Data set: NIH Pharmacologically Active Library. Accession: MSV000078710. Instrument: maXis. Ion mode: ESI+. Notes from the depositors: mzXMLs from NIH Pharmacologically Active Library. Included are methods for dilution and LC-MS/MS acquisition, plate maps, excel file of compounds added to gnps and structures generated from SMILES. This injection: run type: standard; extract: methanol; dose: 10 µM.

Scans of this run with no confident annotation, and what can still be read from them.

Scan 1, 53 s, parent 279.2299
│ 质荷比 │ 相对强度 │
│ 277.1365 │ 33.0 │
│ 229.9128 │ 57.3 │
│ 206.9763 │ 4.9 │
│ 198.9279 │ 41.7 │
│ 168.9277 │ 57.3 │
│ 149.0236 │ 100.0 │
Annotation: Ion formula probably C16H32NaO2+. Some main peaks are unassigned, so the spectrum may be mixed.

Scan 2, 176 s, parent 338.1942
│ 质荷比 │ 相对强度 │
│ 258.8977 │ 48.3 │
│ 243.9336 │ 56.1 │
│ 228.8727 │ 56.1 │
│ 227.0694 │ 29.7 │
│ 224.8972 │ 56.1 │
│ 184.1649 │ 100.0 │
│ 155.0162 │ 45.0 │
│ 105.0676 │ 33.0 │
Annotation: Ion formula probably C16H29NNaO5+. This ion alone may not settle the call. Some main peaks are unassigned, so the spectrum may be mixed.

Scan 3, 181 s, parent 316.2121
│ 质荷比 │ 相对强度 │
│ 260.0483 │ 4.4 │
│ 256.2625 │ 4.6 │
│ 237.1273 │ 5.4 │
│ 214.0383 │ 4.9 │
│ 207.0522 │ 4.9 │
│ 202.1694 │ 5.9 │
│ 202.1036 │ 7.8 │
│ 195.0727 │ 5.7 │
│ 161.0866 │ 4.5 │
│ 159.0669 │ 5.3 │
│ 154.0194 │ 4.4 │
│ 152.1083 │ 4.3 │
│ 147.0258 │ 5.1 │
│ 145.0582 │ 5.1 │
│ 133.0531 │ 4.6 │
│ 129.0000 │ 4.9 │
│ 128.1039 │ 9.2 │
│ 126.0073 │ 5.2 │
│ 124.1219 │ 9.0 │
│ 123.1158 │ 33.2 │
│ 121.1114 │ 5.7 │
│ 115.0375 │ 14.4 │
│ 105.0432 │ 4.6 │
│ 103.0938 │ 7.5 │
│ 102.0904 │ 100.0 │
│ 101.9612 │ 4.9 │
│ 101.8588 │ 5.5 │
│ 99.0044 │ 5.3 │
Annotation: Ion formula probably C16H30NO5+. This scan alone may not settle the call.
Structure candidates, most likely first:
  COC(=O)CCC(=O)OCCN1C(C)(C)CC(O)CC1(C)C as [M+H]+, p=10%
  CCC=CC[N+](C)(CCOC)CCOC(=O)CCC(=O)OC as [M]+, p=5%
  COC(=O)CCC(=O)OCCN1C(C)(C)CCC(O)C1(C)C as [M+H]+, p=3%
  not listed, p=82%
Fragment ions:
  m/z 102.0904 C5H12NO+
  m/z 115.0375 C5H7O3+
  m/z 123.1158 C9H15+
  m/z 152.1083 C9H14NO+

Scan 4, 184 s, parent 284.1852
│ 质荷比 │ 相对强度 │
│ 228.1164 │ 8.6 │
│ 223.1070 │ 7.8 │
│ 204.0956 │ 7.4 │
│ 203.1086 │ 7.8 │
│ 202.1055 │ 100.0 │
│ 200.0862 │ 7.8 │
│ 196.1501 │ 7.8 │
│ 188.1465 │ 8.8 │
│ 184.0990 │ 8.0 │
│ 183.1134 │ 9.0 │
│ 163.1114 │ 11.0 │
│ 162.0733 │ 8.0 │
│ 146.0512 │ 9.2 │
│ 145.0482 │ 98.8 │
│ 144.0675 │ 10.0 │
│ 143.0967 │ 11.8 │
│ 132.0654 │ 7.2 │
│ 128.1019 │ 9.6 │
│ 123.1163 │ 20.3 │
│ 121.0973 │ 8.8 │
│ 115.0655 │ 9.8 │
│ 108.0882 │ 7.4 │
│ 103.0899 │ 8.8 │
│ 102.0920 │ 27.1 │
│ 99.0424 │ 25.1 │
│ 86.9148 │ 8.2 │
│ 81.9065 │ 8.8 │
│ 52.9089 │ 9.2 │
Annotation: Ion formula probably C15H26NO4+.
Fragment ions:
  m/z 99.0424 C5H7O2+
  m/z 102.0920 C5H12NO+
  m/z 123.1163 C9H15+
  m/z 132.0654 C5H10NO3+
  m/z 145.0482 C6H9O4+
  m/z 163.1114 C11H15O+
  m/z 202.1055 C9H16NO4+ (loss of C6H10)

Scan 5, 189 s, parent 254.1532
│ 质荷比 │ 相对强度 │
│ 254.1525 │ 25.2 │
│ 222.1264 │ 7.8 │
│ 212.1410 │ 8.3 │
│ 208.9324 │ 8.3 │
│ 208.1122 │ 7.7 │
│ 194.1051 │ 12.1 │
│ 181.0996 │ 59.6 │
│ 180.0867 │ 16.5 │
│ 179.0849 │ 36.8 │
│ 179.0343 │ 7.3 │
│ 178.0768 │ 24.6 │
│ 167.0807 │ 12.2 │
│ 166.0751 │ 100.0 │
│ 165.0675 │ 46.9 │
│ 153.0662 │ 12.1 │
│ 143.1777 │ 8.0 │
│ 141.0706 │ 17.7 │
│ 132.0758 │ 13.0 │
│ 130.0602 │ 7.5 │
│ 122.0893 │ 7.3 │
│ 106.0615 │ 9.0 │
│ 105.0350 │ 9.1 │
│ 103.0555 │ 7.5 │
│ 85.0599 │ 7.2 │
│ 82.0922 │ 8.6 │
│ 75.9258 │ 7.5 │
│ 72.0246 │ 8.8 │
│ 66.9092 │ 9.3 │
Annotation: The ion is C17H20NO+.
Fragment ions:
  m/z 103.0555 C8H7+
  m/z 105.0350 C7H5O+
  m/z 141.0706 C11H9+
  m/z 165.0675 C13H9+ (loss of C4H11NO)
  m/z 179.0849 C14H11+ (loss of C3H9NO)
  m/z 181.0996 C14H13+ (loss of C3H7NO)
  m/z 208.1122 C15H14N+ (loss of C2H6O)
  m/z 212.1410 C15H18N+ (loss of C2H2O)
  m/z 222.1264 C16H16N+ (loss of CH4O)
  m/z 254.1525 C17H20NO+ precursor

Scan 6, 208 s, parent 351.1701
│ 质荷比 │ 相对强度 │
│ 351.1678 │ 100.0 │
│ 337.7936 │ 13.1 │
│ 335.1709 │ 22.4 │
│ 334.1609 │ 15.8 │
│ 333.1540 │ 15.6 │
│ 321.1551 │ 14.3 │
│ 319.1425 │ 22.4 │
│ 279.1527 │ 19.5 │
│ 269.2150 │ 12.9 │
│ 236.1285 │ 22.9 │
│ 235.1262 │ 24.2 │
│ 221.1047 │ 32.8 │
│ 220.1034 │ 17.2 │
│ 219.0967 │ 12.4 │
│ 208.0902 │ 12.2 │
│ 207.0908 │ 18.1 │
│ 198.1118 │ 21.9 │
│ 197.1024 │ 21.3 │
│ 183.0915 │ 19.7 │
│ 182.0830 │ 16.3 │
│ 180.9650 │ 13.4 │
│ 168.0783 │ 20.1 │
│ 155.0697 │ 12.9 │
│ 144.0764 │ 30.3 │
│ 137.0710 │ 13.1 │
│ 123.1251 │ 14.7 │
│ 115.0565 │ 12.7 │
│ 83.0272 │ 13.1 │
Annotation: Ion formula probably C21H23N2O3+. This scan alone may not settle the call.

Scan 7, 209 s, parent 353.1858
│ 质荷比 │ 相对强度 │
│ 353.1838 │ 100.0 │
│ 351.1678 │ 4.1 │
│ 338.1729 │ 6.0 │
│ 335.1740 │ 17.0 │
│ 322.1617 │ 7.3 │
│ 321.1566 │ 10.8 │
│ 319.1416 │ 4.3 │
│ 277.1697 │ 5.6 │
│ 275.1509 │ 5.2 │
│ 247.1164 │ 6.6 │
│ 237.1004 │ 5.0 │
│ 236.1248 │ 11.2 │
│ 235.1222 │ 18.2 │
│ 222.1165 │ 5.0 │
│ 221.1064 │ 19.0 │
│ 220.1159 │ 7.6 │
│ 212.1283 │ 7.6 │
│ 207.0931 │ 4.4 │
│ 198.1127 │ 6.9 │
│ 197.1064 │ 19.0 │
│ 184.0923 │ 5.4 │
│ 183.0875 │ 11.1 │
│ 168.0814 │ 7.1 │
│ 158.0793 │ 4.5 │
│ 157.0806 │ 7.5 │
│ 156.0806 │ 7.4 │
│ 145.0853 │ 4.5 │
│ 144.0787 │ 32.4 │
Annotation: Ion formula probably C21H25N2O3+.
Structure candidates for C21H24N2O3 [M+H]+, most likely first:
  3,4-Dehydro-beta-yohimbine, COC(=O)C1C(O)CCC2CN3CCC4=c5ccccc5=NC4=C3CC21, p=14%
  CC=C(CO)C1CC2c3[nH]c4ccccc4c3CCN2C=C1C(=O)OC, p=13%
  C=CC(CO)C1CC2c3[nH]c4ccccc4c3CCN2C=C1C(=O)OC, p=6%
  not listed, p=67%
Fragment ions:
  m/z 144.0787 C10H10N+
  m/z 145.0853 C7H13O3+
  m/z 156.0806 C11H10N+
  m/z 158.0793 C7H12NO3+
  m/z 168.0814 C12H10N+
  m/z 197.1064 C13H13N2+
  m/z 198.1127 C10H16NO3+
  m/z 207.0931 C14H11N2+
  m/z 212.1283 C11H18NO3+
  m/z 221.1064 C15H13N2+
  m/z 235.1222 C16H15N2+
  m/z 236.1248 C13H18NO3+
  m/z 237.1004 C15H13N2O+
  m/z 277.1697 C19H21N2+ (loss of C2H4O3)
  m/z 319.1416 C20H19N2O2+ (loss of CH6O)
  m/z 321.1566 C20H21N2O2+ (loss of CH4O)
  m/z 335.1740 C21H23N2O2+ (loss of H2O)
  m/z 353.1838 C21H25N2O3+ precursor

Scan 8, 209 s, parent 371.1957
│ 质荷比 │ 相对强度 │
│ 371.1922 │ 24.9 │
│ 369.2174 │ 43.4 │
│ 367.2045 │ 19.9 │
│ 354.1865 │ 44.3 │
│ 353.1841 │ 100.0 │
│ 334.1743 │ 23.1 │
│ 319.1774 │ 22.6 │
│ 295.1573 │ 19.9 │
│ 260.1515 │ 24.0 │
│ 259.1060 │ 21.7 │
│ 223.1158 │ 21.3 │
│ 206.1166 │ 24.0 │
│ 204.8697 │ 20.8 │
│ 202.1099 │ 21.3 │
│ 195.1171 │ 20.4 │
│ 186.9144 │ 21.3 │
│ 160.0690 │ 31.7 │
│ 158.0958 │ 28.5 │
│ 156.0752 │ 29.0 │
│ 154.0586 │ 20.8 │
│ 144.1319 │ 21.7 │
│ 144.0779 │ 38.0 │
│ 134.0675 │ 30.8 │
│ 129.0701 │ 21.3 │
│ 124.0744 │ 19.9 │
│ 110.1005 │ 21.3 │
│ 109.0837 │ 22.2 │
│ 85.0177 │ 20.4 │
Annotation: Ion formula probably C21H27N2O4+. This scan alone may not settle the call.

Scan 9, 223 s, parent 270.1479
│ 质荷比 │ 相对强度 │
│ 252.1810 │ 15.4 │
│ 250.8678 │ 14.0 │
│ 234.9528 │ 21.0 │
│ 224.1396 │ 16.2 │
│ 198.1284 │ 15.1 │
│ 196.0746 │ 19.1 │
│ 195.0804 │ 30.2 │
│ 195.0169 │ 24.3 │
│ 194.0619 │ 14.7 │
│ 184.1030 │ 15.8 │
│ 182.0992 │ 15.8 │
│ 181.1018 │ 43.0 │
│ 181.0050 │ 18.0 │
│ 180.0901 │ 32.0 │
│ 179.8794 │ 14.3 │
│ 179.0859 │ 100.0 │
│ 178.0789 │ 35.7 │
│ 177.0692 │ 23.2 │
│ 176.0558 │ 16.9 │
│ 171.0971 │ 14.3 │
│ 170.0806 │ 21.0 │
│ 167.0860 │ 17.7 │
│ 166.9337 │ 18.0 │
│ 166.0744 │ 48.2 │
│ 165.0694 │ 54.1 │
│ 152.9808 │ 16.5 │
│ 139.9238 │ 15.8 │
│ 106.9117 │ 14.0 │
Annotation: C17H20NO2+; most likely C17H19NO2 as [M+H]+. No structure assigned. Some main peaks are unassigned, so the spectrum may be mixed.

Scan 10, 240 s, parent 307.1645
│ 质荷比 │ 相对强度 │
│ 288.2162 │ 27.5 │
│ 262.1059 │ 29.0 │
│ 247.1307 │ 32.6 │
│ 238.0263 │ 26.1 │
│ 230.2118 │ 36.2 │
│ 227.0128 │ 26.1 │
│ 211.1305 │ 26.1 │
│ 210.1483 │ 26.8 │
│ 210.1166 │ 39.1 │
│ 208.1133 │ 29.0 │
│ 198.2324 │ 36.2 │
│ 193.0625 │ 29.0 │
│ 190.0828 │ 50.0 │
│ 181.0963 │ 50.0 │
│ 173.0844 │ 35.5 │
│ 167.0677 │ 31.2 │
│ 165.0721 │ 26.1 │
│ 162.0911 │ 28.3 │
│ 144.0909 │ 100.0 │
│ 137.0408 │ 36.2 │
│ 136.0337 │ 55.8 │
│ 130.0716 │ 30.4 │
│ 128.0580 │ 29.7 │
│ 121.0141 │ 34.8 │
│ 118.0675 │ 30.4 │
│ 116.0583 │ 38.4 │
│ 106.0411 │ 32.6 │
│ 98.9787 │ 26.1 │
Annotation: Ion formula probably C16H23N2O4+. Some main peaks are unassigned, so the spectrum may be mixed.

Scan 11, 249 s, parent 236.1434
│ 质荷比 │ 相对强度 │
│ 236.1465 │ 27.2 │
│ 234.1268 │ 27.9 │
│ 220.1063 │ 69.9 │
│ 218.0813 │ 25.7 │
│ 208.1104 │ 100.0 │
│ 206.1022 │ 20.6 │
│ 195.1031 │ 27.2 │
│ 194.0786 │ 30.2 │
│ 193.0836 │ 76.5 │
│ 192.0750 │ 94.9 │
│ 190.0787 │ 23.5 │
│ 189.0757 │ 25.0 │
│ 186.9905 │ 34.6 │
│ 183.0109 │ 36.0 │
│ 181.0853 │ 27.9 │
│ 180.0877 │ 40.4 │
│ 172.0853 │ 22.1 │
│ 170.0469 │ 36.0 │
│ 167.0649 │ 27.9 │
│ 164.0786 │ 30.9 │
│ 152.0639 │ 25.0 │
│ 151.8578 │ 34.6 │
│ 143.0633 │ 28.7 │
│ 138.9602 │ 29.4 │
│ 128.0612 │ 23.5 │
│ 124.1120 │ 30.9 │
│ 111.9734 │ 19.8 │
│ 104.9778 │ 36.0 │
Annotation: Ion formula probably C17H18N+. Some main peaks are unassigned, so the spectrum may be mixed.

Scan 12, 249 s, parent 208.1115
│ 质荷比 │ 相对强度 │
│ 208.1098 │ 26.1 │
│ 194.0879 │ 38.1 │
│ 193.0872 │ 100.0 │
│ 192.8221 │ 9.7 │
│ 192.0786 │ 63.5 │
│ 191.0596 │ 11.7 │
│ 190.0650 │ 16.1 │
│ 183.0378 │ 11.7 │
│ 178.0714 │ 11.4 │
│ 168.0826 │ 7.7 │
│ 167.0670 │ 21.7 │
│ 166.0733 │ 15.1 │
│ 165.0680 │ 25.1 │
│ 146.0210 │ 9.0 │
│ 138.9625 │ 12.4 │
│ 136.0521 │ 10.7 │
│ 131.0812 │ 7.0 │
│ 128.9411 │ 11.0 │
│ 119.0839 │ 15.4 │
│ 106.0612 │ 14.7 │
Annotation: Ion formula probably C15H14N+. Possibly formed in the source.
Fragment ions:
  m/z 119.0839 C9H11+ (loss of C6H3N)
  m/z 165.0680 C13H9+ (loss of C2H5N)
  m/z 192.0786 C14H10N+ (loss of CH4)
  m/z 208.1098 C15H14N+ precursor

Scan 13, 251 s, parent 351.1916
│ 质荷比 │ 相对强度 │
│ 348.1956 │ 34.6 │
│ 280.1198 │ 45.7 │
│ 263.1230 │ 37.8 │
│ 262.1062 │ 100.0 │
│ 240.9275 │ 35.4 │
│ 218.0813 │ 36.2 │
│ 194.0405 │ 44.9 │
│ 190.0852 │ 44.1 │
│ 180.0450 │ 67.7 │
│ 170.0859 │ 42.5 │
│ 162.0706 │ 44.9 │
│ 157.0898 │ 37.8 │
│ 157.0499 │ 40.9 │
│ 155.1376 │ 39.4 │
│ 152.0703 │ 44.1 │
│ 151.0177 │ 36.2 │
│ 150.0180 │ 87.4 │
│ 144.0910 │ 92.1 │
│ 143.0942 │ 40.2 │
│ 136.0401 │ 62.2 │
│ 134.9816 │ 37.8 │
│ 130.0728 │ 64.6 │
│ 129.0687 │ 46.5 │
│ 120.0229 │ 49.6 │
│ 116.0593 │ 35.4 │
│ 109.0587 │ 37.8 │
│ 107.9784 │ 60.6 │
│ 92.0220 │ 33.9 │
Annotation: C18H27N2O5+; most likely C18H26N2O5 as [M+H]+. No structure assigned.

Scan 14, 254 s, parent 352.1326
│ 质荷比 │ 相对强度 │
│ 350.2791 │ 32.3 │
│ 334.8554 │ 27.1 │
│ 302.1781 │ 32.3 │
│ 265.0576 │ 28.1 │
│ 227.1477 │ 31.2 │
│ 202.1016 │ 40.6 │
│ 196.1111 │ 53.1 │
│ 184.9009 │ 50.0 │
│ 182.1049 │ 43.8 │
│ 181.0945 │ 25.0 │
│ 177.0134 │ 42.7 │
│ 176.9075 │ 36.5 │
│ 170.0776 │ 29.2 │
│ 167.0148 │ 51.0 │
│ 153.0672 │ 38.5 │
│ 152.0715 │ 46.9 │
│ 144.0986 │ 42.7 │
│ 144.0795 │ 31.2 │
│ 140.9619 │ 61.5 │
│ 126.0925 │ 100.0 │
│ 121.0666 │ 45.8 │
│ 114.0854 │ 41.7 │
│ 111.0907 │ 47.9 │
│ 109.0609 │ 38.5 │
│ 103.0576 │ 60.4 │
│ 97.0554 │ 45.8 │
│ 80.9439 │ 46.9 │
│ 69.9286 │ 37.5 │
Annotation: Ion formula probably C16H22N3O4S+.
Structure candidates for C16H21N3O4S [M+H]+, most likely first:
  CCC1=C(C)CN(C(=O)NCCc2ccc(S(N)(=O)=O)cc2)C1=O, p=44%
  CCC1=C(C)CN(C(=O)NCCc2ccccc2S(N)(=O)=O)C1=O, p=8%
  not listed, p=48%
Fragment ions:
  m/z 103.0576 C5H11S+
  m/z 109.0609 C2H9N2O3+
  m/z 111.0907 C6H11N2+
  m/z 126.0925 C7H12NO+
  m/z 144.0795 C10H10N+
  m/z 152.0715 C8H10NO2+
  m/z 167.0148 C8H7O2S+
  m/z 181.0945 C9H13N2O2+

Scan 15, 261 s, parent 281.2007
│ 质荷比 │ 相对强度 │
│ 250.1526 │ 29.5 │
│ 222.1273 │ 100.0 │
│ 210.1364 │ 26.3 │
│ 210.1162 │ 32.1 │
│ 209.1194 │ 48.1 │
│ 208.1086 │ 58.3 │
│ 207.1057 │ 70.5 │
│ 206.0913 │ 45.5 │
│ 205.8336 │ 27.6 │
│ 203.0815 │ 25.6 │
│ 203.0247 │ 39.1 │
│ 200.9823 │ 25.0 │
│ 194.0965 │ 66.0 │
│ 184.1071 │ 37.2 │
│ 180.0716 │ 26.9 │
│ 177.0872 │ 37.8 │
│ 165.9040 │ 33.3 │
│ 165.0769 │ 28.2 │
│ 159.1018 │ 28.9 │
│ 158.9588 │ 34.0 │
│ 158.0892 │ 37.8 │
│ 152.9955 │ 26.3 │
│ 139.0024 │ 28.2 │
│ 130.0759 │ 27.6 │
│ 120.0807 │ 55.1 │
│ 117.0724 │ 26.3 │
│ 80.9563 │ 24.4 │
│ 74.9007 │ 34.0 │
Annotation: C19H25N2+; most likely C19H24N2 as [M+H]+. No structure assigned. Some main peaks are unassigned, so the spectrum may be mixed.

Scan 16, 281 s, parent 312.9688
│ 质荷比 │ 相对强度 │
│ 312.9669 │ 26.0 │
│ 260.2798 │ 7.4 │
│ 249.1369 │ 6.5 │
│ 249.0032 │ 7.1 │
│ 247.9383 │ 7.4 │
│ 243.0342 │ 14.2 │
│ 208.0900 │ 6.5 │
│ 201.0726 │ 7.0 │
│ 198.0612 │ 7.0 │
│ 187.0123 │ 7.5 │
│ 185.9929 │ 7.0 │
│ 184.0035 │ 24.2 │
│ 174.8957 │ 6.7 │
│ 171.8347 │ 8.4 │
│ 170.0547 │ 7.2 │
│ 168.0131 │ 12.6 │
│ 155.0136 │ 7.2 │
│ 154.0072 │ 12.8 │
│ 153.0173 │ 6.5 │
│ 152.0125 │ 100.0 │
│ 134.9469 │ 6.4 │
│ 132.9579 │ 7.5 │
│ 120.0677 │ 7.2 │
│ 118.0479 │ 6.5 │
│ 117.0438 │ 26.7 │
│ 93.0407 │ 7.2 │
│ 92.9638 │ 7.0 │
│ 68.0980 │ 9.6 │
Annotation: Ion formula probably C13H8Cl3N2O+.
Fragment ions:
  m/z 117.0438 C7H5N2+
  m/z 312.9669 C13H8Cl3N2O+ precursor

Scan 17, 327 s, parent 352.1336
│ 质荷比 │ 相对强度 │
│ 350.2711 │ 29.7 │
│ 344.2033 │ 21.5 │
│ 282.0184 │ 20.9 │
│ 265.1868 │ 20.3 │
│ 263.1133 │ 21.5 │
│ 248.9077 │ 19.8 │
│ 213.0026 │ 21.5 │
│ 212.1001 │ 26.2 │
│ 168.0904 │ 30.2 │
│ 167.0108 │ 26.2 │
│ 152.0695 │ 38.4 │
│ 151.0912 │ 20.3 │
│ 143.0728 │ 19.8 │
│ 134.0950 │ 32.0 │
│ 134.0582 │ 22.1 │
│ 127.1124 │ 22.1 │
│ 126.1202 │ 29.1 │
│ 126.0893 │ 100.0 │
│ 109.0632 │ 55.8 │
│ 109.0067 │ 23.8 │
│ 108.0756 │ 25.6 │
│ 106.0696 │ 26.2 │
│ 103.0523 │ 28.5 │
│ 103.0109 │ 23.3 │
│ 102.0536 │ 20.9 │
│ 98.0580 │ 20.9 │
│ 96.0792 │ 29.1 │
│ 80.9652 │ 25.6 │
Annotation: C16H22N3O4S+; most likely C16H21N3O4S as [M+H]+. No structure assigned.
Structure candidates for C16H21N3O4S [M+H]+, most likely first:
  CCC1=C(C)CN(C(=O)NCCc2ccc(S(N)(=O)=O)cc2)C1=O, p=48%
  CCC1=C(C)CN(C(=O)NCCc2ccccc2S(N)(=O)=O)C1=O, p=6%
  CCC1=C(C)CN(C(=O)NCCc2cccc(S(N)(=O)=O)c2)C1=O, p=3%
  not listed, p=43%
Fragment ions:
  m/z 80.9652 HO3S+
  m/z 96.0792 C6H10N+
  m/z 98.0580 C5H8NO+
  m/z 102.0536 C4H8NO2+
  m/z 103.0523 C8H7+
  m/z 106.0696 C4H12NS+
  m/z 126.0893 C7H12NO+
  m/z 127.1124 C8H15O+
  m/z 134.0582 C8H8NO+
  m/z 134.0950 C9H12N+
  m/z 151.0912 C5H15N2OS+
  m/z 152.0695 C8H10NO2+
  m/z 212.1001 C9H14N3O3+

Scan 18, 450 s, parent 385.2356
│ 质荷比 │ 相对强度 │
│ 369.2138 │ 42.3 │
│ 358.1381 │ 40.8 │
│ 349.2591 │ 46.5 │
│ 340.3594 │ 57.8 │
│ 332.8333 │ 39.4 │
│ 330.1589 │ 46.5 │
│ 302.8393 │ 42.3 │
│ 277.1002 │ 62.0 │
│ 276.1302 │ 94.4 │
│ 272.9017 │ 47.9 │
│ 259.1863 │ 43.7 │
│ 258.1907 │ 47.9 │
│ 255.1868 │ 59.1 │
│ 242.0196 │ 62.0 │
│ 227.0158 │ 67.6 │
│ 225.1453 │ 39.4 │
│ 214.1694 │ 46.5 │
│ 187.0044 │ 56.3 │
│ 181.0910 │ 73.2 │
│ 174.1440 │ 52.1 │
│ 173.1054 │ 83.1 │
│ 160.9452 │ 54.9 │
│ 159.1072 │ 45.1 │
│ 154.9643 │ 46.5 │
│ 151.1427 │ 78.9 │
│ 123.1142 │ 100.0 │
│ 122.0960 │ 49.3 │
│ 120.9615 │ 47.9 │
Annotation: Ion formula probably C22H34NaO4+. This ion alone may not settle the call. Some main peaks are unassigned, so the spectrum may be mixed.

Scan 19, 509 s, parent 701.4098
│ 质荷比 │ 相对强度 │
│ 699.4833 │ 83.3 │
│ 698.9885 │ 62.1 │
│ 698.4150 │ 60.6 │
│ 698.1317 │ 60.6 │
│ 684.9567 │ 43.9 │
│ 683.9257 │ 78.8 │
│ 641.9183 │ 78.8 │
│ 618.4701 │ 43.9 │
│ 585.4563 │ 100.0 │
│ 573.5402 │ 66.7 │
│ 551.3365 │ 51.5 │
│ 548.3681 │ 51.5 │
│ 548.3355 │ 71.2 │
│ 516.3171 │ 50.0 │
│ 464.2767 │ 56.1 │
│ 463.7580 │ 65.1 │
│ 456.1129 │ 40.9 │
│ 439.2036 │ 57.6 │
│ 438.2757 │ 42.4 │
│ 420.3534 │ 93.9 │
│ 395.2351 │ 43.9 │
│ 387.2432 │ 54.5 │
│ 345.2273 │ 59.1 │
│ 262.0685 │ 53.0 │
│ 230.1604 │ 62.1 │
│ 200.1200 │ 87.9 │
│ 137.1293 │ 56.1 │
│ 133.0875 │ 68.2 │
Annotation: The ion is C42H63KO4P+. This ion alone may not settle the call.

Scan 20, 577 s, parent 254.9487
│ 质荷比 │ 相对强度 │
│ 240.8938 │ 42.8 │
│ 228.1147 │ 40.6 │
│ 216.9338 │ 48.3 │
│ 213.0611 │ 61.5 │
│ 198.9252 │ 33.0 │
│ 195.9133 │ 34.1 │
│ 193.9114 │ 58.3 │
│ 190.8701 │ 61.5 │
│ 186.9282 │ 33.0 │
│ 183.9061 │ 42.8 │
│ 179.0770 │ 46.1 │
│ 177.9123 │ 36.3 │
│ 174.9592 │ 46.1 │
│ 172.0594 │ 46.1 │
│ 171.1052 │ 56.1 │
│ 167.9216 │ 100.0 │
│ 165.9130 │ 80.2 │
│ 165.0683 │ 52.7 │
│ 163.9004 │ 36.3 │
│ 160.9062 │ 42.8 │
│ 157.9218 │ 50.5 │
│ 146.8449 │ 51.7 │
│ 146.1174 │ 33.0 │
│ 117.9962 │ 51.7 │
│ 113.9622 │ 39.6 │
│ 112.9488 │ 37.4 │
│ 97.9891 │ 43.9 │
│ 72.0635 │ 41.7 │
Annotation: Ion formula probably C7H6Cl3N2O2+. Some main peaks are unassigned, so the spectrum may be mixed.
